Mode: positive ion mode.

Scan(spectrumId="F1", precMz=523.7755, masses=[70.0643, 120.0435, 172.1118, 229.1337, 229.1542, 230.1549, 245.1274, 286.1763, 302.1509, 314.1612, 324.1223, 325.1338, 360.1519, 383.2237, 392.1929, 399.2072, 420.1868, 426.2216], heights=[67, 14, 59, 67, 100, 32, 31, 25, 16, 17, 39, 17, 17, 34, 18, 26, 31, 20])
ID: Fragments with one fitting formula: 172.1118 C12H14N+, 70.0643 C4H8N+. Possible markers: 70.0643 (proline immonium). Formula: undetermined. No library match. Elutes at 321 s.

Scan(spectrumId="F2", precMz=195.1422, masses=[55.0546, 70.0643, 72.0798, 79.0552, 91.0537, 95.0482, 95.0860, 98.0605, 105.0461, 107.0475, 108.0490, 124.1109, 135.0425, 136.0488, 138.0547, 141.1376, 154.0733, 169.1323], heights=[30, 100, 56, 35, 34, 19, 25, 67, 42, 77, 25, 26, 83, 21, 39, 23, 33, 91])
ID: Formula: undetermined. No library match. Elutes at 322 s.

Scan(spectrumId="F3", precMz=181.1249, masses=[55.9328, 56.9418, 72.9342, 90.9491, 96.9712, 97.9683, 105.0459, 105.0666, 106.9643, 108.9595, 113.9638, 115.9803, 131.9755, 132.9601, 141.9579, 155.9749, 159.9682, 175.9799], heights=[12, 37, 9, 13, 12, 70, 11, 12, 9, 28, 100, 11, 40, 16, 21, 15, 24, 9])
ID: Best ion formula, uncertain: C11H17O2+. A better scan would help confirm this. Much of the strong signal is not assigned to this ion. Elutes at 323 s.

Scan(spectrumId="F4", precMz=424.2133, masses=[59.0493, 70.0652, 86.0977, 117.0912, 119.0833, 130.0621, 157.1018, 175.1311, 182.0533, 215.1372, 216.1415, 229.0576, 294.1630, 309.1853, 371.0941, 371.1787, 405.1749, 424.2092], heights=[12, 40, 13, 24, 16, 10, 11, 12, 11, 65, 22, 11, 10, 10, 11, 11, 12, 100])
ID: Composition C23H31NNaO5+; not identified further. This ion alone may not settle the call. Elutes at 323 s.

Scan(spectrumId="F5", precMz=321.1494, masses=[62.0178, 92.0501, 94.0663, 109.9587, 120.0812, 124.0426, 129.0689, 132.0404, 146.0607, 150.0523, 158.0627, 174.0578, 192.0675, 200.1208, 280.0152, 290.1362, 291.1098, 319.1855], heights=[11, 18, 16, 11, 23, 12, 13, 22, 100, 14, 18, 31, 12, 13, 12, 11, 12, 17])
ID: Fragments with one fitting formula: 129.0689 C10H9+, 120.0812 C8H10N+, 92.0501 C6H6N+. Possible markers: 120.0812 (phenylalanine immonium). Formula: undetermined. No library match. Elutes at 325 s.

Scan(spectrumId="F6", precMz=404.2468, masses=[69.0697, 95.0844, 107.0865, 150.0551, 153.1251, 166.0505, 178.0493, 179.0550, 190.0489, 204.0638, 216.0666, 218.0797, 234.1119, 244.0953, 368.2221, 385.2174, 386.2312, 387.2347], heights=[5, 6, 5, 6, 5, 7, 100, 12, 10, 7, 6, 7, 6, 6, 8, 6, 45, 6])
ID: Tentatively Chartarutine A, CC(=CCc1c(O)cc2c(c1O)CNC2=O)CCC=C(C)CCC(O)C(C)(C)O or a related isomer (C23H33NO5, [M+H]+). Estimated probability 0.50. Elutes at 326 s.
Peak assignments: m/z 386.2312 C23H32NO4+; m/z 368.2221 C23H30NO3+; m/z 244.0953 C14H14NO3+; m/z 234.1119 C13H16NO3+; m/z 218.0797 C12H12NO3+; m/z 216.0666 C12H10NO3+; m/z 204.0638 C11H10NO3+; m/z 190.0489 C10H8NO3+; m/z 178.0493 C9H8NO3+; m/z 166.0505 C8H8NO3+; m/z 150.0551 C8H8NO2+; m/z 95.0844 C7H11+; m/z 69.0697 C5H9+
Ranked candidates for C23H33NO5 [M+H]+: Chartarutine A, CC(=CCc1c(O)cc2c(c1O)CNC2=O)CCC=C(C)CCC(O)C(C)(C)O: 0.17; CC(=CCCC1(C)Oc2c(c(O)cc3c2CNC3=O)CC1O)CCCC(C)(C)O: 0.07; not listed: 0.76

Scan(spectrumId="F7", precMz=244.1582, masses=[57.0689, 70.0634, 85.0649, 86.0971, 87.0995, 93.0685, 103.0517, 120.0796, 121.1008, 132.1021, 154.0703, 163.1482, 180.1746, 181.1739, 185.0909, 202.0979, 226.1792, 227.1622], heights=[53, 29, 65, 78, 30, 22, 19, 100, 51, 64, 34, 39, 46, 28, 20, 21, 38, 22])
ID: Fragments with one fitting formula: 163.1482 C12H19+, 121.1008 C9H13+, 86.0971 C5H12N+, 57.0689 C4H9+. Possible markers: 86.0971 (leucine or isoleucine immonium). Formula candidates: C12H22NO4+, score 0.29. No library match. Elutes at 328 s.

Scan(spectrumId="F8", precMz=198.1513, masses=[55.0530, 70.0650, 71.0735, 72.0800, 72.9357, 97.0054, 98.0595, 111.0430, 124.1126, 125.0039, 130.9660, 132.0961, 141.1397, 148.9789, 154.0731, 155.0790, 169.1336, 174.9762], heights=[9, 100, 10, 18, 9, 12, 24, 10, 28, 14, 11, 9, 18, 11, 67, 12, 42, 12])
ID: Likely formula C11H19NO2 ([M+H]+, ion C11H20NO2+). Elutes at 329 s.

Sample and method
Instrument: Xevo G2 Q-Tof
Study design: Saprobic Stachybotrys fungi isolated from semi-arid regions of Brazil were cultured with different additives, likely to induce spirolactam/spirolactone metabolites. Each treatment has a matching blank (medium) sample.
Run type: medium control
Study: Stachybotrys at
